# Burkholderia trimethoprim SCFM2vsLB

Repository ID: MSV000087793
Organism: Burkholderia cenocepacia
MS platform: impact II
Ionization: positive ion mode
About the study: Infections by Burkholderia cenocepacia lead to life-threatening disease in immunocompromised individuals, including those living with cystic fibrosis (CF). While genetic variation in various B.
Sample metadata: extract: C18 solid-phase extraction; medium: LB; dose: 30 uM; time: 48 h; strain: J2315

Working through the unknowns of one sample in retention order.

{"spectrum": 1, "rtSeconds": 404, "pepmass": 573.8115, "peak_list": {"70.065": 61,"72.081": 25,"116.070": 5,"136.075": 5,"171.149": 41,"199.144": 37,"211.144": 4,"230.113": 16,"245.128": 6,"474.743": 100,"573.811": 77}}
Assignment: Low-mass fragments fit 72.081 C4H10N+, 70.065 C4H8N+. No formula scored well. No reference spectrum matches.

{"spectrum": 2, "rtSeconds": 404, "pepmass": 889.4816, "peak_list": {"70.065": [9, "C4H8N+"],"155.081": [9, "C7H11N2O2+"],"217.133": [21, "C13H17N2O+"],"229.154": 61,"235.144": 10,"245.128": 20,"263.139": 20,"286.176": 26,"360.191": 8,"383.228": 100,"399.202": 6,"530.297": 5,"627.350": 6,"889.481": [85, "C46H65N8O10+ precursor"]}}
Assignment: [M+H]+ of C46H64N8O10; a weak lead is CCC(C)C(NC(=O)C1CCCN1C(=O)CNC(=O)C1CCCN1C(=O)C(Cc1ccccc1)NC(=O)C1CCCN1C(=O)C(Cc1ccc(O)cc1)NC(=O)C(N)C(C)C)C(=O)O or something close to it. Class: Carboxylic acids and derivatives. Confidence 0.51.
Candidates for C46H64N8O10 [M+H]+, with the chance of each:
CCC(C)C(NC(=O)C1CCCN1C(=O)CNC(=O)C1CCCN1C(=O)C(Cc1ccccc1)NC(=O)C1CCCN1C(=O)C(Cc1ccc(O)cc1)NC(=O)C(N)C(C)C)C(=O)O (0.37)
CCC(C)C(NC(=O)C1CCCN1C(=O)CNC(=O)C1CCCN1C(=O)C(Cc1ccccc1)NC(=O)C1CCCN1C(=O)C(NC(=O)C(N)Cc1ccc(O)cc1)C(C)C)C(=O)O (in silico) (0.03)
other (0.60)

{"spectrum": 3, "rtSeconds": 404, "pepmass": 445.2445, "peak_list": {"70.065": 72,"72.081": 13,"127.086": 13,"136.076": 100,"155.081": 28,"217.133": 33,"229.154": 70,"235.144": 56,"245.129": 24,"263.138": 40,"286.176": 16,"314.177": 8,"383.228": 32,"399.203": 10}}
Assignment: Low-mass fragments fit 72.081 C4H10N+, 70.065 C4H8N+. Tentative formulas, best first: C23H33N4O5+, score 0.11. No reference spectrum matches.

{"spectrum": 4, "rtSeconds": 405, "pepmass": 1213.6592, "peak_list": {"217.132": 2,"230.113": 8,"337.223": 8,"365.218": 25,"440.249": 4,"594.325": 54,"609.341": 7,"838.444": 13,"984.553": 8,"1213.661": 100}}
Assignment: The ion is C61H89N12O14+. Confidence 0.92.

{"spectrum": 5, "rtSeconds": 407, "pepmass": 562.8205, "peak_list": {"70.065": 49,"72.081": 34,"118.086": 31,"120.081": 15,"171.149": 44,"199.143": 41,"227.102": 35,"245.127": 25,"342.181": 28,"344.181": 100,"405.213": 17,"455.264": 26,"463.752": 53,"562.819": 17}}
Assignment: Low-mass fragments fit 118.086 C5H12NO2+, 72.081 C4H10N+, 70.065 C4H8N+. No formula scored well. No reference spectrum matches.

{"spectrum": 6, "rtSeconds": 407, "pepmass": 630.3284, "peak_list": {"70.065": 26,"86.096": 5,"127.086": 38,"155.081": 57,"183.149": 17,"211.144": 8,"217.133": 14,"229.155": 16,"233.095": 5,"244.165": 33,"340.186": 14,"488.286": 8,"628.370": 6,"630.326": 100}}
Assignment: Low-mass fragments fit 86.096 C5H12N+, 70.065 C4H8N+. No formula scored well. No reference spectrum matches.

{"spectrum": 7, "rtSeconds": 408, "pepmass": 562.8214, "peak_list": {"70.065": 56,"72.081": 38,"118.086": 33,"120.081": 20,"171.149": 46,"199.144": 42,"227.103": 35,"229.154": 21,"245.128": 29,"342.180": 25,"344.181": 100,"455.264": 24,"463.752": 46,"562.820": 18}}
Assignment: Low-mass fragments fit 118.086 C5H12NO2+, 72.081 C4H10N+, 70.065 C4H8N+. No formula scored well. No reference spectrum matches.

{"spectrum": 8, "rtSeconds": 408, "pepmass": 274.0019, "peak_list": {"178.985": 6,"181.001": 14,"195.988": [5, "C8H6NOS2+ (C2H6OS lost)"],"206.981": 5,"212.974": 8,"216.968": 4,"240.968": 58,"255.991": [100, "C10H10NOS3+ (H2O lost)"],"274.003": [78, "C10H12NO2S3+ precursor"]}}
Assignment: Likely 7-hydroxy-5,8-bis(methylsulanyl)-4H-1,4-benzothiazin-3-one, CSc1cc(O)c(SC)c2c1NC(=O)CS2 (C10H11NO2S3, [M+H]+). Class: Benzothiazines. Confidence 0.83.
Candidates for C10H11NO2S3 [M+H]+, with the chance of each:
7-hydroxy-5,8-bis(methylsulanyl)-4H-1,4-benzothiazin-3-one, CSc1cc(O)c(SC)c2c1NC(=O)CS2 (0.83)
other (0.17)
